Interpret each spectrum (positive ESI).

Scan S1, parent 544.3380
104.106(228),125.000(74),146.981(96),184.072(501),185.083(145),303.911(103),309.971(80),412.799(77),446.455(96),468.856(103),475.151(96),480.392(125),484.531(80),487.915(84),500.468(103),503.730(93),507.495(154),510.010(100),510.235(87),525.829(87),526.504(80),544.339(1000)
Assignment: The ion is C28H51NO7P+. A better scan would help confirm this. Elutes at 249 s.

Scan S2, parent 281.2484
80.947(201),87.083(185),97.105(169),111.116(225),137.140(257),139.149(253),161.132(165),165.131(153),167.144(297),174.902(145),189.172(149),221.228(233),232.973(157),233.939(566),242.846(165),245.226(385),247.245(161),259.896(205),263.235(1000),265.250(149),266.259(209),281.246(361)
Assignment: Ion formula probably C18H33O2+. Some main peaks are unassigned, so the spectrum may be mixed. Elutes at 428 s.

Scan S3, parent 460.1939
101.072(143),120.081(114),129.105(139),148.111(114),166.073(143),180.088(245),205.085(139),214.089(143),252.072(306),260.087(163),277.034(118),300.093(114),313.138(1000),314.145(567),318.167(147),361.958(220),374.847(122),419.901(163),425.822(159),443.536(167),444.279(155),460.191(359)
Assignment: [M+H]+ of C20H25N7O6; best candidate, uncertain: 5-methyltetrahydrofolic acid, CN1c2c(nc(N)[nH]c2=O)NCC1CNc1ccc(C(=O)NC(CCC(=O)O)C(=O)O)cc1. Confidence 0.59. Elutes at 105 s.
Candidates for C20H25N7O6 [M+H]+, with the chance of each: 0.59 5-methyltetrahydrofolic acid, CN1c2c(nc(N)[nH]c2=O)NCC1CNc1ccc(C(=O)NC(CCC(=O)O)C(=O)O)cc1; 0.14 Nc1nc2c(c(=O)[nH]1)NC(CCNc1ccc(C(=O)NC(CCC(=O)O)C(=O)O)cc1)CN2; 0.27 something else
Assigned peaks: 101.072 C4H9N2O+; 120.081 C8H10N+; 214.089 C13H12NO2+; 277.034 C9H5N6O5+; 300.093 C10H14N5O6+

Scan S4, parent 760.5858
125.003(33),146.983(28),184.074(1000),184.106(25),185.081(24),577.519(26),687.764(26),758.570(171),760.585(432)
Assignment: Likely formula C42H82NO8P ([M+H]+, ion C42H83NO8P+). Likely class: Glycerophospholipids. A better scan would help confirm this. Confidence 0.90. Elutes at 563 s.
Assigned peaks: 184.074 C5H15NO4P+; 760.585 C42H83NO8P+ (precursor)

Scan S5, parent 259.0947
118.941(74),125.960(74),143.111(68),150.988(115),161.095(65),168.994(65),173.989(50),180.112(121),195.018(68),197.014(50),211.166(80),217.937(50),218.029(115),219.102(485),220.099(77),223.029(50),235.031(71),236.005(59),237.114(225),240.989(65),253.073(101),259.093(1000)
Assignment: Ion formula probably C13H16NaO4+. Elutes at 137 s.

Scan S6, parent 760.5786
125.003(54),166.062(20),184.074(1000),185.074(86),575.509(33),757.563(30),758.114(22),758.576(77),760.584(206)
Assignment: Tentatively the lipid PC 34:2 (C42H80NO8P, [M+H]+). The selected precursor is its M+2 isotope peak. Confidence 0.60. Elutes at 530 s.

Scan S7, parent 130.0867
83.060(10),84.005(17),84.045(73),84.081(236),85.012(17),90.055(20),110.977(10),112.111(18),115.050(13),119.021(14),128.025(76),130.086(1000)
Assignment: [M+H]+ of C6H11NO2; best candidate, uncertain: cycloleucine, NC1(C(=O)O)CCCC1. Confidence 0.52. Elutes at 23 s.
Candidates for C6H11NO2 [M+H]+, with the chance of each: 0.52 cycloleucine, NC1(C(=O)O)CCCC1; 0.48 something else
Assigned peaks: 84.045 C4H6NO+ loss of C2H6O; 84.081 C5H10N+ loss of CH2O2; 90.055 C3H8NO2+ loss of C3H4; 130.086 C6H12NO2+ (precursor)

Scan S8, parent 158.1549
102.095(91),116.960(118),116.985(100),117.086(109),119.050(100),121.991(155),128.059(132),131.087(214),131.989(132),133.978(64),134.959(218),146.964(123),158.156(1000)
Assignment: Ion formula probably C9H20NO+. A better scan would help confirm this. Elutes at 183 s.

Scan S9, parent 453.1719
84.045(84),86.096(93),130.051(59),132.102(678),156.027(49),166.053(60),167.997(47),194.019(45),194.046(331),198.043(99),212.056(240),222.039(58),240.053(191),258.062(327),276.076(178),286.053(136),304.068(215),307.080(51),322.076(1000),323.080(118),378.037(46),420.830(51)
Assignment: Unknown. Elutes at 36 s.

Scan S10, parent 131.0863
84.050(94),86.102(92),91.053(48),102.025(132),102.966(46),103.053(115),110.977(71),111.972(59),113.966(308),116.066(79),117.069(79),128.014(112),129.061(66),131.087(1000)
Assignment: The ion is C10H11+. A better scan would help confirm this. Elutes at 134 s.

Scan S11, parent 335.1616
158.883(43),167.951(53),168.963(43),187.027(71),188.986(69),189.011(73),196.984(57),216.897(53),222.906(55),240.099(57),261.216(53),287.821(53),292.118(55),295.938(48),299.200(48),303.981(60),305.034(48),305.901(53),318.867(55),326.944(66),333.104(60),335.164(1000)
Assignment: Ion formula probably C17H23N2O5+. Another ion of the same compound would help confirm this. Elutes at 227 s.

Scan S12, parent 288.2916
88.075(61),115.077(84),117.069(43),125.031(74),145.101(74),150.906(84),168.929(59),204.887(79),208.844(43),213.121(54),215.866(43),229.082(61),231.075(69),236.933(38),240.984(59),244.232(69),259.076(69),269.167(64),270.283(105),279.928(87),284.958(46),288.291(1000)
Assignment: Ion formula probably C17H38NO2+. A better scan would help confirm this. Elutes at 198 s.

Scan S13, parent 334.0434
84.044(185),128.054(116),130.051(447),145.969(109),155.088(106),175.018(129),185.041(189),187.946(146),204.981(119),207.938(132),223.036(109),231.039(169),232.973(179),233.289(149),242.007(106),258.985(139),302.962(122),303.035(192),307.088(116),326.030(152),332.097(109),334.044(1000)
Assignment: Not annotated. Elutes at 41 s.

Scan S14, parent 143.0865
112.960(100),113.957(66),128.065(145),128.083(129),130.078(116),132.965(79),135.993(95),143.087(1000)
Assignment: Ion formula probably C11H11+. Another ion of the same compound would help confirm this. Elutes at 160 s.

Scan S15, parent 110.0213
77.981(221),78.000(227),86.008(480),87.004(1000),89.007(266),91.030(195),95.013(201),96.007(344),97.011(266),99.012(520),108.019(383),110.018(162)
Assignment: Reads as magnesium adduct ion (MgC2H4N3O+). A better scan would help confirm this. Confidence 0.90. Elutes at 122 s.

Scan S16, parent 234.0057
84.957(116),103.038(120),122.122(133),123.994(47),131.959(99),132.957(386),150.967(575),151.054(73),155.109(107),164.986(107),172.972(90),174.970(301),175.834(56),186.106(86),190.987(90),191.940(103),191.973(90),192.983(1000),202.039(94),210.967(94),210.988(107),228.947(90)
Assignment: Ion formula probably C7H8NO6S+. Another ion of the same compound would help confirm this. Some main peaks are unassigned, so the spectrum may be mixed. Elutes at 91 s.

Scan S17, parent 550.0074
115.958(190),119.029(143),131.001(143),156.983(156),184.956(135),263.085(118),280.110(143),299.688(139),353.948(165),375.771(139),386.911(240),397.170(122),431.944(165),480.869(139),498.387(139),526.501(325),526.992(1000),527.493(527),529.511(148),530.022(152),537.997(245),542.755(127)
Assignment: Unknown. Elutes at 153 s.

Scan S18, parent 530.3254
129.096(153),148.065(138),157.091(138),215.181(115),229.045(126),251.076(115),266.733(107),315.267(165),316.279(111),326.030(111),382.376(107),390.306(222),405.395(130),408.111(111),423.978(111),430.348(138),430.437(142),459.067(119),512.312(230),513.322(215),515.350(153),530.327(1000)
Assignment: The ion is C27H49NO7P+. A better scan would help confirm this. Elutes at 284 s.

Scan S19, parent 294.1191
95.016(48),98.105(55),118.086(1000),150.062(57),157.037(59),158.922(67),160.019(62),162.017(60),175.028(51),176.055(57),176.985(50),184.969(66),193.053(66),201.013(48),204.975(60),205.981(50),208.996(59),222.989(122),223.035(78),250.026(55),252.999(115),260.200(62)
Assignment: Mass differences fit C6H8O6 to 118.086. Candidate ion formulas, none certain: C11H20NO8+ (score 0.09, explains 38%). Elutes at 22 s.

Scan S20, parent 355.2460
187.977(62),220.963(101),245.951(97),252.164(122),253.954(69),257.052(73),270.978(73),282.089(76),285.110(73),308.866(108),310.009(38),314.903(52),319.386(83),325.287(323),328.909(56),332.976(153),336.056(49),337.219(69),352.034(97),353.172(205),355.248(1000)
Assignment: Ion formula probably C18H36NaO5+. Another ion of the same compound would help confirm this. Elutes at 191 s.

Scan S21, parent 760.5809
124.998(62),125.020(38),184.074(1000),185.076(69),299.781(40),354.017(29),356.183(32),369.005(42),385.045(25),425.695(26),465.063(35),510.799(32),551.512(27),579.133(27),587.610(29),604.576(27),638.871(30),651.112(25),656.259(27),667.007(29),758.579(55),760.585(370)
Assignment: Likely formula C42H82NO8P ([M+H]+, ion C42H83NO8P+). A better scan would help confirm this. Confidence 0.82. Elutes at 445 s.
Assigned peaks: 184.074 C5H15NO4P+; 760.585 C42H83NO8P+ (precursor)

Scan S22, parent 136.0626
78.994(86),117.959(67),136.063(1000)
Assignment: Ion formula probably C5H6N5+. A better scan would help confirm this. Elutes at 109 s.

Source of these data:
Organism: Mus musculus
Mass spectrometer: maXis
Health: autism spectrum disorder model
Data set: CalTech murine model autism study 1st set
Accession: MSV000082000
